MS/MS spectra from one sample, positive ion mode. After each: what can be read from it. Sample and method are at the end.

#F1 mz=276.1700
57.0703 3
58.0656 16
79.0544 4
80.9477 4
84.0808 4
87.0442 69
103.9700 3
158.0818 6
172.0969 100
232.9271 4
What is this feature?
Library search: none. Formula: undetermined. Low-mass fragments fit 87.0442 C4H7O2+, 58.0656 C3H8N+. Eluted at 2.7 min.

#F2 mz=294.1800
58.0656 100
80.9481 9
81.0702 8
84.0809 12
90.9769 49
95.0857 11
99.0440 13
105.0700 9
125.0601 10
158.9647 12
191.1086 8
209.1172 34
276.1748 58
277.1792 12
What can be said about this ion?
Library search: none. Formula: undetermined. Low-mass fragments fit 125.0601 C7H9O2+, 105.0700 C8H9+, 95.0857 C7H11+, 84.0809 C5H10N+, 81.0702 C6H9+, 58.0656 C3H8N+. Eluted at 2.7 min.

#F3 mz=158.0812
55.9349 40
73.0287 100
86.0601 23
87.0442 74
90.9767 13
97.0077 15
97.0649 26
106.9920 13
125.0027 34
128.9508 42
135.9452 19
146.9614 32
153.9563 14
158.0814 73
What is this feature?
Tentative composition C7H12NO3+. Eluted at 2.8 min.

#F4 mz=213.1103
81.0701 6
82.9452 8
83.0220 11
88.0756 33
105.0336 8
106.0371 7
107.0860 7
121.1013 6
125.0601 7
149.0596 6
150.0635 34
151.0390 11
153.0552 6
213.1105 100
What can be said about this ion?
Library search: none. Formula: undetermined. Low-mass fragments fit 153.0552 C8H9O3+, 121.1013 C9H13+, 88.0756 C4H10NO+. Eluted at 2.8 min.

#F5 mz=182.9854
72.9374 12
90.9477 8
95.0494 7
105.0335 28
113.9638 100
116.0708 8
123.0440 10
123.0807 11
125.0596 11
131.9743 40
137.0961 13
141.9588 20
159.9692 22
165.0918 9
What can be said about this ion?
Likely inorganic or metal-containing ion. Eluted at 2.8 min.

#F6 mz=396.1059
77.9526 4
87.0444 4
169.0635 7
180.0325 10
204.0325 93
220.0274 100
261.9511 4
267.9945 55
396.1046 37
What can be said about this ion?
Tentative composition C19H19NNaO7+. This ion alone may not settle the call. Much of the strong signal is not assigned to this ion. Eluted at 2.8 min.

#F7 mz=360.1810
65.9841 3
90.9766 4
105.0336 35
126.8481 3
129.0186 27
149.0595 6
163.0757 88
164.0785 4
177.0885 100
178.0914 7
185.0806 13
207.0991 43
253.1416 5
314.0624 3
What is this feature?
Tentative composition C20H26NO5+. Eluted at 2.8 min.
Fragment ions: 185.0806: C9H13O4+ | 163.0757: C10H11O2+ | 149.0595: C9H9O2+ | 129.0186: C5H5O4+ | 105.0336: C7H5O+
Possible structures for C20H22O5 [M+NH4]+ (probability): Di(propylene glycol) dibenzoate, CC(COCC(C)OC(=O)c1ccccc1)OC(=O)c1ccccc1: 0.27 | 2-(2-benzoyloxypropoxy)propyl benzoate, CC(COC(=O)c1ccccc1)OCC(C)OC(=O)c1ccccc1: 0.14 | 3-(3-benzoyloxypropoxy)propyl benzoate, O=C(OCCCOCCCOC(=O)c1ccccc1)c1ccccc1: 0.11 | 2-(1-benzoyloxypropan-2-yloxy)propyl benzoate, CC(COC(=O)c1ccccc1)OC(C)COC(=O)c1ccccc1: 0.07 | 1-(1-benzoyloxypropoxy)propyl benzoate, CCC(OC(=O)c1ccccc1)OC(CC)OC(=O)c1ccccc1: 0.04 | something else: 0.37

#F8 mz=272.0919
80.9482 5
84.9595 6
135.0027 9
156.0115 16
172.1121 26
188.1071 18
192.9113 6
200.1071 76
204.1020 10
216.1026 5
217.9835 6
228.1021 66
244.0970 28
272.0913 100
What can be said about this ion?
Tentative composition C15H14NO4+. Eluted at 2.8 min.
Fragment ions: 272.0913: precursor | 244.0970: C14H14NO3+ (loss of CO) | 228.1021: C14H14NO2+ (loss of CO2) | 216.1026: C13H14NO2+ (loss of C2O2) | 200.1071: C13H14NO+ (loss of C2O3) | 188.1071: C12H14NO+ (loss of C3O3) | 172.1121: C12H14N+ (loss of C3O4)

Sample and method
Sample origin: Homo sapiens
MS platform: Q Exactive
Study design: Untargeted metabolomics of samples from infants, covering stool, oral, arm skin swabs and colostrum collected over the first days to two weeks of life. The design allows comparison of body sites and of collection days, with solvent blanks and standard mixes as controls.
Run type: standard
Method: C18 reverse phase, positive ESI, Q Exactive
Extract: ethanol-water (9:1)
